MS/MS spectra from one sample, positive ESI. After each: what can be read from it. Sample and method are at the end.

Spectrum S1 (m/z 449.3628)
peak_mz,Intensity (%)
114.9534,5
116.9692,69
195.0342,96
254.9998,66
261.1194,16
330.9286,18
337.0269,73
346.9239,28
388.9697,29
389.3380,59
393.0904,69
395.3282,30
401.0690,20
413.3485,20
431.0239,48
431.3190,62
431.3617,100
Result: Best ion formula, uncertain: C28H49O4+. A better scan would help confirm this. RT 1.1 min.

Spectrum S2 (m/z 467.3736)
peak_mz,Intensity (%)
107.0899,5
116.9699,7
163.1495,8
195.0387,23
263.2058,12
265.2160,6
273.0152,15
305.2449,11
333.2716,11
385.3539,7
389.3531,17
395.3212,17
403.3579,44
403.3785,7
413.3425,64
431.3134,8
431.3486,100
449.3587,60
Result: Best ion formula, uncertain: C28H51O5+. A better scan would help confirm this. RT 1.2 min.

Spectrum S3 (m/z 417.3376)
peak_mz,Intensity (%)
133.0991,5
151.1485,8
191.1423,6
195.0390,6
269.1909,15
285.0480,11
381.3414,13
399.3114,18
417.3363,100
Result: Best ion formula, uncertain: C27H45O3+. A better scan would help confirm this. RT 1.2 min.

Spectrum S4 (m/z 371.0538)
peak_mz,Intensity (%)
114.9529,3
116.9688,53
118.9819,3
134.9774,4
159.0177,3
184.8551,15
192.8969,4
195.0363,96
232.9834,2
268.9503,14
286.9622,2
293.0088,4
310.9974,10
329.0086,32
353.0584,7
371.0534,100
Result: Reads as metal adduct ion. RT 1.3 min.

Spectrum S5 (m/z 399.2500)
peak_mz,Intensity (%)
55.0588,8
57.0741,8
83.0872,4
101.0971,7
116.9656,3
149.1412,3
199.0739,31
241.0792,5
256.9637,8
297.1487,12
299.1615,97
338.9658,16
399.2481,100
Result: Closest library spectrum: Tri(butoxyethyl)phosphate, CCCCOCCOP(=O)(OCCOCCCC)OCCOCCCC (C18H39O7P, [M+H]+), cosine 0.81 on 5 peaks; too weak to name it. Candidate ion formulas, none certain: C18H40O7P+, score 0.37. Low-mass fragments fit 101.0971 C6H13O+. RT 1.3 min.

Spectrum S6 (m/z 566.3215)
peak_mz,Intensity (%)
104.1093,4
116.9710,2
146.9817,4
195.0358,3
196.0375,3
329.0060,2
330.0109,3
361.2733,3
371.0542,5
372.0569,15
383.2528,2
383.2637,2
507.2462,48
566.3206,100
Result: Ion C28H50NNaO7P+, likely [M+Na]+ of C28H50NO7P; structure open. Class: Glycerophospholipids. RT 1.3 min.
Assigned peaks: 146.9817 C2H5NaO4P+; 507.2462 C25H41NaO7P+ (C3H9N lost); 566.3206 C28H50NNaO7P+ (precursor)

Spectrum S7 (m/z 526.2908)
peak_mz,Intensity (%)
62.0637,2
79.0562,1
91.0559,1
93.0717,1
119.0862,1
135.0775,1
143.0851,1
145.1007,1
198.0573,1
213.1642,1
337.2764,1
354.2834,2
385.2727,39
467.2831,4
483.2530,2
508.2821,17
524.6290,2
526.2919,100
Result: The ion is C27H45NO7P+. RT 1.3 min.

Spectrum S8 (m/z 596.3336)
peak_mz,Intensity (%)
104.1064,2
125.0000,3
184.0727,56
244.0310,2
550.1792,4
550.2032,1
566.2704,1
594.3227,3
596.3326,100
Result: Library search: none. Candidate ion formulas, none certain: C31H51NO8P+, score 0.46. RT 1.3 min.

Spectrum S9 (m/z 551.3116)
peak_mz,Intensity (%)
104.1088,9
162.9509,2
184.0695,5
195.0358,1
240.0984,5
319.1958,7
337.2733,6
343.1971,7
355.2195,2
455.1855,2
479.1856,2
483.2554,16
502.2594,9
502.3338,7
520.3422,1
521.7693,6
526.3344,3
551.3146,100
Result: Best ion formula, uncertain: C30H48O7P+. This ion alone may not settle the call. RT 1.3 min.

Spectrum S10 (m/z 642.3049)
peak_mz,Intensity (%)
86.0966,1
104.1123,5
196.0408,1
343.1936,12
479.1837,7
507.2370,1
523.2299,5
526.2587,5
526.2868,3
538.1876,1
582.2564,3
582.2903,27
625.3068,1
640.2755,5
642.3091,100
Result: Best ion formula, uncertain: C38H44NO8+. This ion alone may not settle the call. RT 1.4 min.

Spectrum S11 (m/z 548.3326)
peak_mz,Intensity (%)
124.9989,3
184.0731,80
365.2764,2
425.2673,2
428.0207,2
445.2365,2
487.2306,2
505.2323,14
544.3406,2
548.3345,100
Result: Best ion formula, uncertain: C27H51NO8P+. RT 1.4 min.
Assigned peaks: 184.0731 C5H15NO4P+; 548.3345 C27H51NO8P+ (precursor)

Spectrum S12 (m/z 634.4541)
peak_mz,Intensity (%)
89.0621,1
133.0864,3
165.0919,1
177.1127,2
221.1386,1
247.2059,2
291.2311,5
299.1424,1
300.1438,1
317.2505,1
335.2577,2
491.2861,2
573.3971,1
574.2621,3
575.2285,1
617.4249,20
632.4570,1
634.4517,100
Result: Tentatively Nonoxynol-9, CCCCCCCCCc1ccc(OCCOCCOCCOCCOCCOCCOCCOCCOCCO)cc1 (C33H60O10, [M+NH4]+). RT 1.4 min.
Assigned peaks: 133.0864 C6H13O3+; 165.0919 C10H13O2+; 177.1127 C8H17O4+; 221.1386 C10H21O5+; 247.2059 C17H27O+; 291.2311 C19H31O2+; 299.1424 C22H19O+; 300.1438 C14H22NO6+; 335.2577 C21H35O3+; 491.2861 C24H43O10+; 617.4249 C33H61O10+ (NH3 lost); 634.4517 C33H64NO10+ (precursor)
Possible structures for C33H60O10 [M+NH4]+ (probability): Nonoxynol-9, CCCCCCCCCc1ccc(OCCOCCOCCOCCOCCOCCOCCOCCOCCO)cc1 64%; CCC(C)CCC(CC)c1ccc(OCCOCCOCCOCCOCCOCCOCCOCCOCCO)cc1 7%; CCC(C)CC(C)(CC)c1ccc(OCCOCCOCCOCCOCCOCCOCCOCCOCCO)cc1 6%; CCCCCCC(C)(C)c1ccc(OCCOCCOCCOCCOCCOCCOCCOCCOCCO)cc1 4%; something else 19%

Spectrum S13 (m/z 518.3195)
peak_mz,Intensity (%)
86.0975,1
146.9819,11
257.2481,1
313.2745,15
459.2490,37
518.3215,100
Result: Tentatively the lipid LPC 16:0 (C24H50NO7P, [M+Na]+). RT 1.5 min.
Assigned peaks: 146.9819 C2H5NaO4P+; 313.2745 C19H37O3+; 459.2490 C21H41NaO7P+ (C3H9N lost); 518.3215 C24H50NNaO7P+ (precursor)

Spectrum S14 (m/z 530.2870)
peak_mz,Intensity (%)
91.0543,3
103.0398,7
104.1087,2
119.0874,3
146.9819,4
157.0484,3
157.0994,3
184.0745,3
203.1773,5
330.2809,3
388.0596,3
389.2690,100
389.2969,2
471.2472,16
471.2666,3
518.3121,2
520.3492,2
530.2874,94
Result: Best ion formula, uncertain: C26H45NO8P+. A better scan would help confirm this. RT 1.5 min.
Assigned peaks: 103.0398 C4H7O3+; 389.2690 C24H37O4+; 530.2874 C26H45NO8P+ (precursor)

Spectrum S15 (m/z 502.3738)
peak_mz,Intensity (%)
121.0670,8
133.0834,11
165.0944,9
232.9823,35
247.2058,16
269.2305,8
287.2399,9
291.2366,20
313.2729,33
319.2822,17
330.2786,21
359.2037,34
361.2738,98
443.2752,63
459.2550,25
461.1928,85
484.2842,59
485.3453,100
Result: Tentatively CCCCCCCCCc1ccc(OCCOCCOCCOCCOCCOCCO)cc1 (C27H48O7, [M+NH4]+). RT 1.5 min.

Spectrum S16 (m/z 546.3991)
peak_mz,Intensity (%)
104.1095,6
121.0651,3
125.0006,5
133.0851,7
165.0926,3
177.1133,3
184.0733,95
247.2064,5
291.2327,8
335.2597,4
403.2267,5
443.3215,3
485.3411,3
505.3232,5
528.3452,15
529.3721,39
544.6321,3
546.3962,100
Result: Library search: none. No formula scored well. RT 1.5 min.

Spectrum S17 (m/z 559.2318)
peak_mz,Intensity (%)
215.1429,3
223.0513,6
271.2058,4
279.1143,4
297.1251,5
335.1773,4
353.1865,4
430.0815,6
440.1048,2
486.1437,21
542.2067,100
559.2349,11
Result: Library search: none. Candidate ion formulas, none certain: C34H31N4O4+, score 0.46. Losses from the precursor: NH3 to 542.2067. RT 1.5 min.

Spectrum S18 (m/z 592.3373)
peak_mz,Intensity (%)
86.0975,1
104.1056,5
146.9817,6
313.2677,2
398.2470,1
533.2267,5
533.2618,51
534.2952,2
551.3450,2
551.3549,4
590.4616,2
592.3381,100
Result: Probably LPC 22:5, C30H52NO7P, as [M+Na]+. RT 1.5 min.
Assigned peaks: 146.9817 C2H5NaO4P+; 533.2618 C27H43NaO7P+ (C3H9N lost); 592.3381 C30H52NNaO7P+ (precursor)

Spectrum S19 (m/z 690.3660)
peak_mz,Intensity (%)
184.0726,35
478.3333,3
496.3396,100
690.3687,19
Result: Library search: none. Candidate ion formulas, none certain: C33H56NO14+, score 0.27. RT 1.5 min.

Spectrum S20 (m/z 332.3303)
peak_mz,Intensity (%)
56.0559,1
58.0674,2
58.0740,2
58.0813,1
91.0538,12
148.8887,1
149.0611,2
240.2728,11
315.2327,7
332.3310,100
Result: The ion is C23H42N+. A better scan would help confirm this. RT 1.6 min.

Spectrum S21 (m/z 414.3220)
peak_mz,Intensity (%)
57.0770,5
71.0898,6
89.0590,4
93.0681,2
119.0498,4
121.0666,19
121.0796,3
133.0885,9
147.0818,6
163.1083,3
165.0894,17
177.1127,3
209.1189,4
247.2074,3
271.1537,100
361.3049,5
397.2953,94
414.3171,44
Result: Ion C23H44NO5+, likely [M+NH4]+ of C23H40O5; structure open. A better scan would help confirm this. RT 1.6 min.
Assigned peaks: 271.1537 C14H23O5+; 397.2953 C23H41O5+ (NH3 lost); 414.3171 C23H44NO5+ (precursor)
Possible structures for C23H40O5 [M+NH4]+ (probability): CCCCCCC(C)(C)c1ccc(OCCOCCOCCOCCO)cc1 30%; nonoxynol 4, CCCCCCCCCc1ccc(OCCOCCOCCOCCO)cc1 7%; something else 63%

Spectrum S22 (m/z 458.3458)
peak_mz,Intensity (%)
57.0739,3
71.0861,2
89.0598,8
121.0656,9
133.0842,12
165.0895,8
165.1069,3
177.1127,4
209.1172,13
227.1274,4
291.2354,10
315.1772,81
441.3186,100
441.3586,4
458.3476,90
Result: The ion is C25H48NO6+. A better scan would help confirm this. RT 1.6 min.

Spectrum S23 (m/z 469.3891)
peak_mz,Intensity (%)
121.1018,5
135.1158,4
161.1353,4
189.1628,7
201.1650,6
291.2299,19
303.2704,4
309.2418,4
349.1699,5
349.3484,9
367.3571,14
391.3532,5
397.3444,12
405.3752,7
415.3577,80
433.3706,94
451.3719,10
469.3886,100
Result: Ion C28H53O5+, likely [M+H]+ of C28H52O5; structure open. RT 1.6 min.
Assigned peaks: 121.1018 C9H13+; 201.1650 C15H21+; 309.2418 C19H33O3+; 349.3484 C24H45O+; 367.3571 C24H47O2+; 405.3752 C27H49O2+ (CH2O2 + H2O lost); 415.3577 C28H47O2+ (3 H2O lost); 433.3706 C28H49O3+ (2 H2O lost); 469.3886 C28H53O5+ (precursor)

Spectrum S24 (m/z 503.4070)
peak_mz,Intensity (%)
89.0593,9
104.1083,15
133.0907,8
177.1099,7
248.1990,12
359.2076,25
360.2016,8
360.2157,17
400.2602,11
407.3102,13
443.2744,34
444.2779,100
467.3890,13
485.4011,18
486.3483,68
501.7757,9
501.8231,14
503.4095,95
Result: Best ion formula, uncertain: C32H55O4+. A better scan would help confirm this. RT 1.6 min.

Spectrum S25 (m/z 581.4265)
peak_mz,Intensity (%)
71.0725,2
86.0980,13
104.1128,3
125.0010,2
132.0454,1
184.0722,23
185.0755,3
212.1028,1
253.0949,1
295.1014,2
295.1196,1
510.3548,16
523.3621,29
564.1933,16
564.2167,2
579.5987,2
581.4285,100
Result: Probably LPC 21:1, C29H58NO7P, as [M+NH4]+. A better scan would help confirm this. RT 1.7 min.
Assigned peaks: 125.0010 C2H6O4P+; 132.0454 C8H6NO+; 184.0722 C9H12O4+•; 253.0949 C8H18N2O5P+; 510.3548 C25H53NO7P+ (C4H9N lost); 581.4285 C29H62N2O7P+ (precursor)

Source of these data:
Sample origin: Homo sapiens
Sample metadata: material: plasma; method: QTOF positive mode
Dataset: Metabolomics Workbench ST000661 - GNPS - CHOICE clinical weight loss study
